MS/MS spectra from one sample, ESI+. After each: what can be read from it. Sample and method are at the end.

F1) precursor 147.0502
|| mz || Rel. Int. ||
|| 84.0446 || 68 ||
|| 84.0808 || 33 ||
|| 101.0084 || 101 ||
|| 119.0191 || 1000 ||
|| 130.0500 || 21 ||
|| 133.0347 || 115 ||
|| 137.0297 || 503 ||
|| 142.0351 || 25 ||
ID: Neutral losses: C2H4 to 119.0191, C2H6O to 101.0084. No formula scored well. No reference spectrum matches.

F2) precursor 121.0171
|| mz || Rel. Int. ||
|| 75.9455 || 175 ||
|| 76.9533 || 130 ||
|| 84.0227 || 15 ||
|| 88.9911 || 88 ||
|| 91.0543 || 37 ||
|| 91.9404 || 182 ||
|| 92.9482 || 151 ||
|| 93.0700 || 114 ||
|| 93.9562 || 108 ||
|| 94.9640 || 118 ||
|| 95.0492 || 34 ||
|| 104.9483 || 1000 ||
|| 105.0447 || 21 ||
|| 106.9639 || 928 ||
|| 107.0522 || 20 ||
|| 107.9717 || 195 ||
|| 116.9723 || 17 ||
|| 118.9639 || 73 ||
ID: Likely inorganic or metal-containing ion.

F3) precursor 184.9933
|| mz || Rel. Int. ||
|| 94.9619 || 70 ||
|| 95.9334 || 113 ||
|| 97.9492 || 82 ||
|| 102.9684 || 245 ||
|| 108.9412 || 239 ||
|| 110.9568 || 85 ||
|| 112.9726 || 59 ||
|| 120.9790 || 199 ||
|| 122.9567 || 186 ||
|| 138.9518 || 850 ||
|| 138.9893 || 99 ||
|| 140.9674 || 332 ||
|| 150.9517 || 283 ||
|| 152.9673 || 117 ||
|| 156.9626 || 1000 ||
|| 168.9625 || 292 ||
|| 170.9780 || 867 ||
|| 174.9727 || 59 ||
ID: Neutral losses: C2H4 to 156.9626, CH4O to 152.9673, C2H6O to 138.9518. Candidate ion formulas, none certain: C4H9O4S2+ (score 0.82, explains 79%). The first would be C4H8O4S2 as [M+H]+. If C4H9O4S2+: peaks explained: 170.9780 C3H7O4S2+, 168.9625 C3H5O4S2+, 156.9626 C2H5O4S2+, 152.9673 C3H5O3S2+, 150.9517 C3H3O3S2+, 140.9674 C2H5O3S2+, 138.9518 C2H3O3S2+, 122.9567 C2H3O2S2+, 112.9726 CH5O2S2+, 110.9568 CH3O2S2+, 108.9412 CHO2S2+, 94.9619 CH3OS2+. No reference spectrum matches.

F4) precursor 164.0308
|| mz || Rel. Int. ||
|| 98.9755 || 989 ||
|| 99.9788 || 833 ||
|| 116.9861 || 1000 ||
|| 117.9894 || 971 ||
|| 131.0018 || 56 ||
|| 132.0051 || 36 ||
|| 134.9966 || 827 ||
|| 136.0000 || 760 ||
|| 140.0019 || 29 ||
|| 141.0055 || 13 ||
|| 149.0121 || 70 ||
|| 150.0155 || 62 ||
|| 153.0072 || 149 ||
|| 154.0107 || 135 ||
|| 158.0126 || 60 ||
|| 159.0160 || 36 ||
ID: Neutral losses: C2H4 to 136.0000, C2H6O to 117.9894. No formula scored well. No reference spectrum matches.

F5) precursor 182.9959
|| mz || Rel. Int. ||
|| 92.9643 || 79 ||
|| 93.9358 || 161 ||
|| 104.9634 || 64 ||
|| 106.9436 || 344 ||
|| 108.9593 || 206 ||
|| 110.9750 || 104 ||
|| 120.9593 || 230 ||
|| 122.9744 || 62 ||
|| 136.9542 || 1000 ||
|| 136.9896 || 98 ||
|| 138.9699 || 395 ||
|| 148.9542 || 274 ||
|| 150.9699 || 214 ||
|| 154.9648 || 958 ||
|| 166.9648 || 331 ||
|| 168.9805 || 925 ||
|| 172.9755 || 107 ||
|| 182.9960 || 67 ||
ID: Likely inorganic or metal-containing ion.

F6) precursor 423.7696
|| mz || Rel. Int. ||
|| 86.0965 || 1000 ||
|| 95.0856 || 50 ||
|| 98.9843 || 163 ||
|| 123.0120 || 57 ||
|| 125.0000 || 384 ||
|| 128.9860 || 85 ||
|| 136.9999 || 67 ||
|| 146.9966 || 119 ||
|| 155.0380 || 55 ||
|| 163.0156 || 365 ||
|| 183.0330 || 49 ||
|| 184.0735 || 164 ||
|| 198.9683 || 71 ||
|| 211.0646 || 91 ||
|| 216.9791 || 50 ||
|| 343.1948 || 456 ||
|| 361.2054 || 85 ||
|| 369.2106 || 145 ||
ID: Low-mass fragments fit 95.0856 C7H11+, 86.0965 C5H12N+. No formula scored well. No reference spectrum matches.

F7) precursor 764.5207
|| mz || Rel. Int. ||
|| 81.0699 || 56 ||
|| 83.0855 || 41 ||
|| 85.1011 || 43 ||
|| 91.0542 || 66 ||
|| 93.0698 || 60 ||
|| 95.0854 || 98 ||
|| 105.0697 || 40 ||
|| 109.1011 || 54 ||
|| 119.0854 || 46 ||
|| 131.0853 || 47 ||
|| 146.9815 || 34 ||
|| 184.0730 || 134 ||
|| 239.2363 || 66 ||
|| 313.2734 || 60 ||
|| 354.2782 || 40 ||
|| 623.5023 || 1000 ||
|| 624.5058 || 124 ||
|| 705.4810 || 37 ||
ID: Neutral losses: C2H8NO4P to 623.5023. Low-mass fragments fit 109.1011 C8H13+, 95.0854 C7H11+, 93.0698 C7H9+, 91.0542 C7H7+, 81.0699 C6H9+. No formula scored well. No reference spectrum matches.

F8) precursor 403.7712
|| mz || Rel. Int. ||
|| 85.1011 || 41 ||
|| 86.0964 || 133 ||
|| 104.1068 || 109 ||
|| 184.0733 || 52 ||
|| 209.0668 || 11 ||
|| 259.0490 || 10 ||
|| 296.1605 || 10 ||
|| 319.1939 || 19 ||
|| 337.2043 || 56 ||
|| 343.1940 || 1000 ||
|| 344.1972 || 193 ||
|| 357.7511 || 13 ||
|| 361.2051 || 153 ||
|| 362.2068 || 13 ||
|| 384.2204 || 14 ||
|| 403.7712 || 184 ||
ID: Low-mass fragments fit 104.1068 C5H14NO+, 86.0964 C5H12N+. No formula scored well. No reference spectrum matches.

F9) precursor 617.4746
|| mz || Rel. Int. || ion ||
|| 337.2353 || 188 || C18H34NaO4+ ||
|| 338.2382 || 22 ||  ||
|| 339.2507 || 27 || C18H36NaO4+ ||
|| 617.4748 || 1000 || C36H66NaO6+ (precursor) ||
ID: Best ion formula, uncertain: C36H66NaO6+.

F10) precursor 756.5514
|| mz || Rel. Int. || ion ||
|| 86.0963 || 33 ||  ||
|| 124.9996 || 18 ||  ||
|| 184.0731 || 1000 || C5H15NO4P+ ||
ID: C42H79NO8P+; most likely C42H78NO8P as [M+H]+. No structure assigned.

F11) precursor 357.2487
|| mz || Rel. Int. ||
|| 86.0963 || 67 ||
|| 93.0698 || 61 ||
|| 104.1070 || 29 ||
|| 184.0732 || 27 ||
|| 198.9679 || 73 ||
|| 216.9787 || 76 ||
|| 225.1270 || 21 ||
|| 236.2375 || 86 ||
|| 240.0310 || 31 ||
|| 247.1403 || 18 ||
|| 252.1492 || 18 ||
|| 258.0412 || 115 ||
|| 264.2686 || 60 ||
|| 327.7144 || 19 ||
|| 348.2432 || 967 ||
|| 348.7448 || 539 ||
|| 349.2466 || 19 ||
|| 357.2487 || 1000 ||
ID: Low-mass fragments fit 93.0698 C7H9+, 86.0963 C5H12N+. No formula scored well. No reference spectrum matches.

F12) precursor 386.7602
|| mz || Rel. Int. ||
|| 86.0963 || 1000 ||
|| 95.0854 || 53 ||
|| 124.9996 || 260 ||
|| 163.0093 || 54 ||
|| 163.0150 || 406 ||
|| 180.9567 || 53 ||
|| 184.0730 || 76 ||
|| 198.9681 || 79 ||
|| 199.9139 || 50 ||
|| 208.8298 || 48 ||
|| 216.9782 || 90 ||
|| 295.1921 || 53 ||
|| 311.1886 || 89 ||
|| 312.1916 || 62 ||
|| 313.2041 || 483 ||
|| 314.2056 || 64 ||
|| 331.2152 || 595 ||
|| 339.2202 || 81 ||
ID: Low-mass fragments fit 95.0854 C7H11+, 86.0963 C5H12N+. No formula scored well. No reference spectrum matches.

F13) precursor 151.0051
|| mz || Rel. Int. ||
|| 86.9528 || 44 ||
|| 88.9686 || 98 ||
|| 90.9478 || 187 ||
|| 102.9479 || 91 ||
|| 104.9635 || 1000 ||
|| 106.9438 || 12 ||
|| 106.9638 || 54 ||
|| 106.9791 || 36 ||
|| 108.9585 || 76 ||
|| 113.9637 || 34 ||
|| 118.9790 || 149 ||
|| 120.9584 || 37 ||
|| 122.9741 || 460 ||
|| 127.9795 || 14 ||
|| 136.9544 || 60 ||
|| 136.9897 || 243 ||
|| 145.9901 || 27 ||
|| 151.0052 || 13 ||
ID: Likely inorganic or metal-containing ion.

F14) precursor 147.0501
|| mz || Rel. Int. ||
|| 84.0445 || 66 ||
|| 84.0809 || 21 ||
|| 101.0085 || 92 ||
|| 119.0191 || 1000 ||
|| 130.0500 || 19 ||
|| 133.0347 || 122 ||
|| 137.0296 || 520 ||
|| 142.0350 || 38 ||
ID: Neutral losses: C2H4 to 119.0191. No formula scored well. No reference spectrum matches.

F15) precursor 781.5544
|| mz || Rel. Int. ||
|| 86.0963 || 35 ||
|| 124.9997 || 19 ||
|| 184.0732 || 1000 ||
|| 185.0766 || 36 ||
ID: Likely the lipid PC 36:5 (C44H78NO8P, [M+H]+). The selected precursor is its M+1 isotope peak.

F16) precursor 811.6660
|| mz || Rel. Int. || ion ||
|| 86.0964 || 39 ||  ||
|| 124.9997 || 21 ||  ||
|| 184.0732 || 1000 || C5H15NO4P+ ||
|| 185.0766 || 63 ||  ||
ID: A weak lead: SM 42:3;O2, C47H91N2O6P, [M+H]+.

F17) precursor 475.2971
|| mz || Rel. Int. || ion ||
|| 184.0735 || 200 ||  ||
|| 251.0472 || 104 || C12H12O4P+ ||
|| 282.2796 || 20 ||  ||
|| 300.2903 || 14 ||  ||
|| 307.1098 || 385 || C16H20O4P+ ||
|| 308.1134 || 34 ||  ||
|| 363.1722 || 1000 || C20H28O4P+ ||
|| 364.1755 || 119 ||  ||
|| 419.2351 || 74 || C24H36O4P+ (C4H8 lost) ||
|| 420.2385 || 11 ||  ||
ID: C28H44O4P+; most likely C28H43O4P as [M+H]+. No structure assigned.
Structure candidates for C28H43O4P [M+H]+, most likely first: 30% bis(2,4-ditert-butylphenyl) hydrogen phosphate, CC(C)(C)c1ccc(OP(=O)(O)Oc2ccc(C(C)(C)C)cc2C(C)(C)C)c(C(C)(C)C)c1; 7% bis(2,6-ditert-butylphenyl) hydrogen phosphate, CC(C)(C)c1cccc(C(C)(C)C)c1OP(=O)(O)Oc1c(C(C)(C)C)cccc1C(C)(C)C; 4% CC(C)(C)CC(C)(C)c1ccc(OP(=O)(O)Oc2ccc(C(C)(C)CC(C)(C)C)cc2)cc1; 3% bis(3,5-ditert-butylphenyl) hydrogen phosphate, CC(C)(C)c1cc(OP(=O)(O)Oc2cc(C(C)(C)C)cc(C(C)(C)C)c2)cc(C(C)(C)C)c1; 56% not listed

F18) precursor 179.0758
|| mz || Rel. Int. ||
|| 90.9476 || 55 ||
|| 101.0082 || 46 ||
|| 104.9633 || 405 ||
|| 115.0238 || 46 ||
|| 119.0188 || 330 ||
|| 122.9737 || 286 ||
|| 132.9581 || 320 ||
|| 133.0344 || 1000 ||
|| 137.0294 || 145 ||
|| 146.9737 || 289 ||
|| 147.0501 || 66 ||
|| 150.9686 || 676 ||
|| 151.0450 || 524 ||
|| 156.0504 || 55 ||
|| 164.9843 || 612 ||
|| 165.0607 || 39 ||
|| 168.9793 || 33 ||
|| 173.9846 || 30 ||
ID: Neutral losses: C2H4 to 151.0450, C3H6 to 137.0294, C2H6O to 133.0344. No formula scored well. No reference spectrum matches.

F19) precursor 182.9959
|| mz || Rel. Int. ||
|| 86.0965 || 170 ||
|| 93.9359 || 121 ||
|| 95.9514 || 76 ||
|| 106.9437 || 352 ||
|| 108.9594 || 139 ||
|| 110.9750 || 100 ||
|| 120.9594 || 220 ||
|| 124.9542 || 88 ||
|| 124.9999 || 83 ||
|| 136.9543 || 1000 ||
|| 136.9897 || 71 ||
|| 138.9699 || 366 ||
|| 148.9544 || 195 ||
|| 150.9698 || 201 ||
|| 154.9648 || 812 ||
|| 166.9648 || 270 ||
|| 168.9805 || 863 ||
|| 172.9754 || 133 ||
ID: Likely inorganic or metal-containing ion.

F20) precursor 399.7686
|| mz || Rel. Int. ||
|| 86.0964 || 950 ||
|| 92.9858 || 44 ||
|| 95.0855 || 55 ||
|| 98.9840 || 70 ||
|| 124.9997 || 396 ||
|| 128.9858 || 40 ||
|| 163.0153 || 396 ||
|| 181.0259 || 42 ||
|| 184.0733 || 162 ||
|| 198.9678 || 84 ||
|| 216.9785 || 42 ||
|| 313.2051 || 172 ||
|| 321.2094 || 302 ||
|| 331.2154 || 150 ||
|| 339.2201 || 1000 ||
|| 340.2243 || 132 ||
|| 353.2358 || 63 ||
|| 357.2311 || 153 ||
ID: Low-mass fragments fit 95.0855 C7H11+, 86.0964 C5H12N+. No formula scored well. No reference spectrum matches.

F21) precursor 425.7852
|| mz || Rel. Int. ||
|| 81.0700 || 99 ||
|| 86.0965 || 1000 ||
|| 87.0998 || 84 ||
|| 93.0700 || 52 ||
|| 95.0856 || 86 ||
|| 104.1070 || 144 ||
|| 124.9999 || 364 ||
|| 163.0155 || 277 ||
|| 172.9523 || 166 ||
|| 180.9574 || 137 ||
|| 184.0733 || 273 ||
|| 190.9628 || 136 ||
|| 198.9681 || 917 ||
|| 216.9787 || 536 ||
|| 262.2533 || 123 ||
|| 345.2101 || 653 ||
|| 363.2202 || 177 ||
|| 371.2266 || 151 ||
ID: Low-mass fragments fit 104.1070 C5H14NO+, 95.0856 C7H11+, 93.0700 C7H9+, 86.0965 C5H12N+, 81.0700 C6H9+. No formula scored well. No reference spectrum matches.

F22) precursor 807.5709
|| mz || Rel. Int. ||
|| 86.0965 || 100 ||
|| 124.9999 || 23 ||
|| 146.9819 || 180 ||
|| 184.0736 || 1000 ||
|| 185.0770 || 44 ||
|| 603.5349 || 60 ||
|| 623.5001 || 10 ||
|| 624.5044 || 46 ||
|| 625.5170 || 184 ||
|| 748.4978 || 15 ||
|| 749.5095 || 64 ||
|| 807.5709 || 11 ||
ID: Likely the lipid PC 38:6 (C46H80NO8P, [M+H]+). The selected precursor is its M+1 isotope peak.

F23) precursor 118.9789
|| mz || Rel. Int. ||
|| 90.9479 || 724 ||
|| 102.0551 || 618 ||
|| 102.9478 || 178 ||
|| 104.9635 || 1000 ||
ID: Likely inorganic or metal-containing ion.

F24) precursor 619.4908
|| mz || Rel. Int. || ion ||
|| 90.9813 || 7 ||  ||
|| 104.1071 || 11 ||  ||
|| 330.3622 || 8 ||  ||
|| 337.2352 || 25 ||  ||
|| 339.2510 || 646 || C18H36NaO4+ ||
|| 340.2542 || 70 ||  ||
|| 357.2490 || 30 ||  ||
|| 619.4905 || 1000 || C36H68NaO6+ (precursor) ||
ID: Best ion formula, uncertain: C36H68NaO6+.

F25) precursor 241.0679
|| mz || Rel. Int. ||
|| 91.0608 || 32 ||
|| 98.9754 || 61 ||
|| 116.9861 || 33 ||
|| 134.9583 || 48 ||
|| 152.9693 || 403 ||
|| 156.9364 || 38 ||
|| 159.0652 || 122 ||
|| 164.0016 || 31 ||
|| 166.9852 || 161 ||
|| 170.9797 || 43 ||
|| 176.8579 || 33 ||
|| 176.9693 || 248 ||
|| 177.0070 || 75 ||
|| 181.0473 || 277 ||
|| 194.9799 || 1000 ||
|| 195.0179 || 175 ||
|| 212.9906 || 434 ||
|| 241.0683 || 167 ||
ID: Ion formula C9H14NaO6+; adduct and structure open. Some main peaks are unassigned, so the spectrum may be mixed.
